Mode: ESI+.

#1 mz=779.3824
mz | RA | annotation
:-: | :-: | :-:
141.017 | 302 | C6H5O4+
159.028 | 215 | C6H7O5+
171.028 | 54 | C7H7O5+
177.038 | 63 | C6H9O6+
187.148 | 251 | C14H19+
189.163 | 217 | C14H21+
191.179 | 379 | C14H23+
192.182 | 51 | 
201.163 | 61 | C15H21+
203.178 | 71 | C15H23+
205.195 | 43 | C15H25+
217.033 | 77 | C8H9O7+
219.138 | 113 | C14H19O2+
233.153 | 340 | C15H21O2+
234.158 | 60 | 
245.029 | 74 | C9H9O8+
263.039 | 154 | C9H11O9+
281.050 | 76 | C9H13O10+
377.321 | 77 | 
423.326 | 999 | 
424.329 | 325 | 
425.331 | 58 | 
Which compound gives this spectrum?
Ion formula probably C40H59O15+. Estimated probability 0.74. tR 6.1 min.

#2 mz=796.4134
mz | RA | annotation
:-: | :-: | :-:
137.131 | 73 | C10H17+
141.018 | 98 | C6H5O4+
149.131 | 99 | C11H17+
159.028 | 98 | C6H7O5+
177.164 | 68 | C13H21+
185.132 | 91 | C14H17+
187.148 | 99 | C14H19+
191.178 | 166 | C14H23+
203.015 | 158 | 
203.180 | 84 | 
205.194 | 259 | C15H25+
219.137 | 246 | C14H19O2+
231.137 | 207 | C15H19O2+
233.151 | 55 | C15H21O2+
245.153 | 106 | C16H21O2+
273.184 | 57 | C18H25O2+
361.038 | 828 | C13H13O12+
377.320 | 142 | 
413.023 | 58 | 
423.327 | 999 | C22H47O7+
424.329 | 341 | 
425.331 | 64 | 
Which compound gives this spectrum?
Ion formula probably C40H62NO15+. Another ion of the same compound would help confirm this. Estimated probability 0.58. tR 6.2 min.

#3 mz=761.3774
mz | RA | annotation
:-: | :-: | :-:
141.019 | 55 | 
159.027 | 50 | C6H7O5+
175.149 | 64 | 
187.148 | 304 | C14H19+
188.149 | 45 | 
189.165 | 192 | 
190.165 | 47 | 
191.179 | 411 | C14H23+
192.184 | 50 | 
201.164 | 58 | 
203.177 | 50 | C15H23+
205.194 | 71 | C15H25+
219.141 | 54 | 
233.153 | 329 | C15H21O2+
377.319 | 61 | C28H41+
423.327 | 999 | C22H47O7+
424.329 | 329 | 
425.333 | 63 | 
Best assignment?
Ion formula probably C40H57O14+. Another ion of the same compound would help confirm this. Estimated probability 0.54. tR 6.2 min.

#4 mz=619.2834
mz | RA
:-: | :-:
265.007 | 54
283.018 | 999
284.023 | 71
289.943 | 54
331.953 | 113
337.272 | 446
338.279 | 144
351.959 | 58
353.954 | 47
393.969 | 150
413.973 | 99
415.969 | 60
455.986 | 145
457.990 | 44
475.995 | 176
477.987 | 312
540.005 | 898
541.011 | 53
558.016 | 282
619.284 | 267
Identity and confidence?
Probably LPI 18:2, C27H49O12P, as [M+Na]+. tR 6.5 min.

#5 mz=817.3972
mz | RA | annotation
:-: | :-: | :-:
203.015 | 147 | C5H8NaO7+
241.031 | 51 | 
361.037 | 999 | 
362.042 | 111 | 
379.050 | 49 | 
817.398 | 743 | C41H62NaO15+ (precursor)
What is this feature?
Tentatively Betavulgaroside IV, CC1(C)CCC2(C(=O)O)CCC3(C)C(=CCC4C5(C)CCC(OC6OC(C(=O)O)C(O)C(OC(OCC(=O)O)C(O)C(=O)O)C6O)C(C)(C)C5CCC43C)C2C1 or a related isomer (C41H62O15, [M+Na]+). Likely class: Prenol lipids. Estimated probability 0.55. tR 6.5 min.
Candidates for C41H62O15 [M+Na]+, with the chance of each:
  Betavulgaroside IV, CC1(C)CCC2(C(=O)O)CCC3(C)C(=CCC4C5(C)CCC(OC6OC(C(=O)O)C(O)C(OC(OCC(=O)O)C(O)C(=O)O)C6O)C(C)(C)C5CCC43C)C2C1 (0.55)
  something else (0.45)

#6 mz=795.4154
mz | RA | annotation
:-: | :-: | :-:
135.115 | 55 | C10H15+
141.017 | 508 | C6H5O4+
159.028 | 357 | C6H7O5+
171.028 | 54 | C7H7O5+
177.039 | 123 | C6H9O6+
189.163 | 120 | C14H21+
191.178 | 720 | C14H23+
192.183 | 108 | 
203.179 | 637 | C15H23+
204.184 | 66 | 
205.194 | 164 | C15H25+
217.033 | 115 | C8H9O7+
217.195 | 62 | C16H25+
245.029 | 133 | C9H9O8+
247.168 | 97 | C16H23O2+
249.183 | 365 | C16H25O2+
250.188 | 76 | 
263.038 | 249 | C9H11O9+
281.050 | 145 | C9H13O10+
393.350 | 145 | C29H45+
439.355 | 999 | C30H47O2+
440.359 | 308 | 
Identity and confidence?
Tentatively Betavulgaroside IV, CC1(C)CCC2(C(=O)O)CCC3(C)C(=CCC4C5(C)CCC(OC6OC(C(=O)O)C(O)C(OC(OCC(=O)O)C(O)C(=O)O)C6O)C(C)(C)C5CCC43C)C2C1 or a related isomer (C41H62O15, [M+H]+). Estimated probability 0.52. tR 6.5 min.
Candidates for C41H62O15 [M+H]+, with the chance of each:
  Betavulgaroside IV, CC1(C)CCC2(C(=O)O)CCC3(C)C(=CCC4C5(C)CCC(OC6OC(C(=O)O)C(O)C(OC(OCC(=O)O)C(O)C(=O)O)C6O)C(C)(C)C5CCC43C)C2C1 (0.40)
  something else (0.60)

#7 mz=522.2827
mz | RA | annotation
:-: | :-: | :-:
109.101 | 81 | C8H13+
173.017 | 52 | 
263.235 | 100 | C18H31O+
337.274 | 999 | 
338.276 | 282 | 
Identity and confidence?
Probably LPS 18:2, C24H44NO9P, as [M+H]+. Estimated probability 0.70. tR 6.6 min.

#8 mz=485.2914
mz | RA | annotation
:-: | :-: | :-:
155.009 | 59 | C3H8O5P+
239.235 | 41 | C16H31O+
257.246 | 84 | C16H33O2+
311.256 | 147 | C19H35O3+
313.273 | 999 | C19H37O3+
314.275 | 283 | 
Annotation?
Probably LPG 16:0, C22H45O9P, as [M+H]+. Estimated probability 0.88. tR 6.9 min.

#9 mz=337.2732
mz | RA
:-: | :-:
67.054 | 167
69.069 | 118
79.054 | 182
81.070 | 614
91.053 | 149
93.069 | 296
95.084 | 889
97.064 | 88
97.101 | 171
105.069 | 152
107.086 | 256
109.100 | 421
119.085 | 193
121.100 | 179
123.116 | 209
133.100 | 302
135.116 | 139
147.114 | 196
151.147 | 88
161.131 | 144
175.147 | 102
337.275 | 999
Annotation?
Candidate ion formulas, none certain: C21H37O3+ 0.77. If C21H37O3+: peaks explained: 175.147 C13H19+, 161.131 C12H17+, 151.147 C11H19+, 135.116 C10H15+, 133.100 C10H13+, 123.116 C9H15+, 121.100 C9H13+, 119.085 C9H11+, 109.100 C8H13+, 107.086 C8H11+, 105.069 C8H9+, 97.101 C7H13+, 97.064 C6H9O+, 95.084 C7H11+, 93.069 C7H9+, 91.053 C7H7+, 81.070 C6H9+, 79.054 C6H7+, 69.069 C5H9+, 67.054 C5H7+. tR 7.4 min.

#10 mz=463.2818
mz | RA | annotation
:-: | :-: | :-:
95.085 | 62 | C7H11+
98.983 | 64 | H4O4P+
109.100 | 49 | C8H13+
127.014 | 107 | C2H8O4P+
155.009 | 72 | C3H8O5P+
183.041 | 66 | 
201.051 | 48 | C5H14O6P+
263.236 | 42 | C18H31O+
337.273 | 999 | C21H37O3+
338.277 | 240 | 
What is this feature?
Tentatively CCCCCC=CCC=CCCCCCCCC(=O)OCC(O)COP(=O)(O)OCC or a related isomer (C23H43O7P, [M+H]+). Likely class: Glycerophospholipids. Estimated probability 0.53. tR 7.4 min.
Candidates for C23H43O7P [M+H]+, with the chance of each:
  CCCCCC=CCC=CCCCCCCCC(=O)OCC(O)COP(=O)(O)OCC (0.41)
  CCCCCC=CCC=CCCCCCCCC(=O)OC(CO)COP(=O)(O)OCC (in silico) (0.05)
  something else (0.54)

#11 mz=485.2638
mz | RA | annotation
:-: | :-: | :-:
95.084 | 57 | C7H11+
109.101 | 47 | C8H13+
123.115 | 40 | C9H15+
148.996 | 999 | C2H7NaO4P+
167.007 | 43 | C2H9NaO5P+
223.033 | 42 | C5H13NaO6P+
337.274 | 637 | C21H37O3+
338.276 | 198 | 
339.282 | 42 | 
359.254 | 60 | C21H36NaO3+
485.263 | 389 | C23H43NaO7P+ (precursor)
Best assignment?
Tentatively CCCCCC=CCC=CCCCCCCCC(=O)OCC(O)COP(=O)(O)OCC or a related isomer (C23H43O7P, [M+Na]+). Likely class: Glycerophospholipids. Estimated probability 0.52. tR 7.4 min.
Candidates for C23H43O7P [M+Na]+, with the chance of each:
  CCCCCC=CCC=CCCCCCCCC(=O)OCC(O)COP(=O)(O)OCC (0.35)
  CCCCCC=CCC=CCCCCCCCC(=O)OCC(O)COP(=O)(OC)OC (in silico) (0.07)
  something else (0.58)

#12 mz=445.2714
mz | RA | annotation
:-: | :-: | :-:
98.984 | 417 | H4O4P+
155.009 | 999 | C3H8O5P+
156.011 | 41 | 
183.040 | 640 | C5H12O5P+
184.044 | 49 | 
Best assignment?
Ion formula probably C23H42O6P+. Another ion of the same compound would help confirm this. Estimated probability 0.60. tR 7.4 min.

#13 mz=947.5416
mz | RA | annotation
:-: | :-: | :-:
148.997 | 147 | C2H7NaO4P+
337.274 | 92 | 
338.276 | 41 | 
485.264 | 999 | 
486.268 | 260 | 
487.270 | 45 | 
Identity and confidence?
Ion formula probably C46H86NaO14P2+. Estimated probability 0.85. tR 7.4 min.

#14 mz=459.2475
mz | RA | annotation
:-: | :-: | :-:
81.070 | 42 | C6H9+
93.070 | 40 | C7H9+
95.086 | 85 | C7H11+
98.983 | 177 | 
109.101 | 68 | C8H13+
123.115 | 51 | C9H15+
127.015 | 240 | 
155.009 | 416 | 
183.041 | 305 | 
201.051 | 84 | 
263.236 | 63 | C18H31O+
337.274 | 999 | 
338.277 | 77 | 
Which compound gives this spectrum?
Ion formula probably C21H41NaO7P+. Likely class: Glycerophospholipids. Another ion of the same compound would help confirm this. Estimated probability 0.87. tR 7.5 min.

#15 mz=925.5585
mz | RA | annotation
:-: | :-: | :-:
155.007 | 48 | 
183.040 | 297 | C5H12O5P+
201.050 | 100 | C5H14O6P+
337.275 | 999 | 
338.278 | 258 | 
445.273 | 88 | 
485.261 | 42 | 
Which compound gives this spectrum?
Likely formula C23H43O7P ([2M+H]+, ion C46H87O14P2+). Likely class: Glycerophospholipids. Another ion of the same compound would help confirm this. Estimated probability 0.83. tR 7.6 min.

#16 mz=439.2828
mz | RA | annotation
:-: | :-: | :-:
155.010 | 107 | 
257.249 | 95 | 
313.274 | 999 | C19H37O3+
314.277 | 128 | 
What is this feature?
Tentatively CCCCCCCCCCCCCCCC(=O)OCC(O)COP(=O)(O)OCC or a related isomer (C21H43O7P, [M+H]+). Likely class: Glycerophospholipids. Estimated probability 0.65. tR 7.7 min.
Candidates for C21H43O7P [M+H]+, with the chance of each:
  CCCCCCCCCCCCCCCC(=O)OCC(O)COP(=O)(O)OCC (0.65)
  CCCCCCCCCCCCCCCC(=O)OCC(O)COP(=O)(OC)OC (0.07)
  something else (0.28)

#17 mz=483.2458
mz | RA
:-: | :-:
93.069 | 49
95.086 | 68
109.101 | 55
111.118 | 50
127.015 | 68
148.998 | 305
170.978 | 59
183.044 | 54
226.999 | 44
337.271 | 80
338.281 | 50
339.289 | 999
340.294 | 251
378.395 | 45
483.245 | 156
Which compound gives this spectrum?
Low-mass fragments fit 109.101 C8H13+, 95.086 C7H11+. tR 7.9 min.

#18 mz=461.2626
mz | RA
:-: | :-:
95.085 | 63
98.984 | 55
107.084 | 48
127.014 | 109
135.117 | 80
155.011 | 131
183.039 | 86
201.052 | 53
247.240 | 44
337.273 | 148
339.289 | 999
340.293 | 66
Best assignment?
Ion formula probably C21H43NaO7P+. This scan alone may not settle the call. tR 8.0 min.

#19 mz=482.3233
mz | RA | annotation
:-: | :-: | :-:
83.084 | 50 | C6H11+
95.084 | 82 | C7H11+
98.985 | 57 | 
107.088 | 42 | 
109.101 | 58 | C8H13+
127.013 | 86 | C2H8O4P+
135.113 | 66 | 
148.997 | 153 | C4H6O4P+
155.008 | 57 | C3H8O5P+
183.039 | 64 | C5H12O5P+
201.051 | 54 | 
247.239 | 55 | C18H31+
265.252 | 64 | C18H33O+
337.272 | 107 | C21H37O3+
339.290 | 999 | C21H39O3+
340.292 | 229 | 
What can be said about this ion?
Likely formula C23H45O7P ([M+NH4]+, ion C23H49NO7P+). Likely class: Glycerophospholipids. Another ion of the same compound would help confirm this. Estimated probability 0.89. tR 8.0 min.

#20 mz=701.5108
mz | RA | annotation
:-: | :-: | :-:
109.099 | 73 | 
123.118 | 64 | 
148.999 | 59 | C4H6O4P+
183.042 | 185 | 
190.900 | 57 | 
203.051 | 253 | 
239.237 | 88 | 
313.273 | 110 | C19H37O3+
574.501 | 54 | 
575.503 | 999 | C37H67O4+
576.508 | 450 | 
577.512 | 74 | 
698.490 | 178 | 
698.989 | 94 | 
What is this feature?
Tentatively 1-palmitoyl-2-linoleoyl-glycero-3-phosphoethanol, CCCCCC=CCC=CCCCCCCCC(=O)OC(COC(=O)CCCCCCCCCCCCCCC)COP(=O)(O)OCC or a related isomer (C39H73O8P, [M+H]+). Likely class: Glycerophospholipids. Estimated probability 0.52. tR 10.8 min.
Candidates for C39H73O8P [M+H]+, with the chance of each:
  1-palmitoyl-2-linoleoyl-glycero-3-phosphoethanol, CCCCCC=CCC=CCCCCCCCC(=O)OC(COC(=O)CCCCCCCCCCCCCCC)COP(=O)(O)OCC (0.52)
  CCCCCC=CCC=CCCCCCCCC(=O)OCC(COP(=O)(O)OCC)OC(=O)CCCCCCCCCCCCCCC (0.13)
  CCCCCC=CCC=CCCCCCCCC(=O)OC(COC(=O)C(C)CCCCCCCCCCCCC)COP(=O)(O)OCC (0.03)
  something else (0.32)

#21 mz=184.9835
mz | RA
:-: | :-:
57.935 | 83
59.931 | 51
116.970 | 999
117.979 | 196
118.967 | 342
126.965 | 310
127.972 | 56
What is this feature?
Reads as inorganic or metal-containing ion. Estimated probability 0.80. tR 11.7 min.

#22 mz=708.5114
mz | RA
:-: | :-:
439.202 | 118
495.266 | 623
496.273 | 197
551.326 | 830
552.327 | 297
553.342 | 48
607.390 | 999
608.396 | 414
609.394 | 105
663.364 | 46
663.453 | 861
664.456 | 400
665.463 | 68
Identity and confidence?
Mass differences fit C2H7N to 663.453. Candidate ion formulas, none certain: C37H75NO9P+ 0.12. tR 11.8 min.

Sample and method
Source given for the study: food metagenome
Instrument: maXis
Study design: Untargeted LC-MS/MS metabolomics of a wide range of fruit, vegetable and other plant foods extracted with ethanol, as part of the Global FoodOmics project. Runs are single food items, with solvent blanks and standard mixes; no treatment comparison is intended.
Preparation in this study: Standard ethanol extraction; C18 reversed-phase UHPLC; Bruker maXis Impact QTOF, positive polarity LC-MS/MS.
Extract: ethanol
Method: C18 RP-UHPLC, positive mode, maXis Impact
Material: red chard, stem
Data set: GFOP - Food - Plate20 fruit/veg
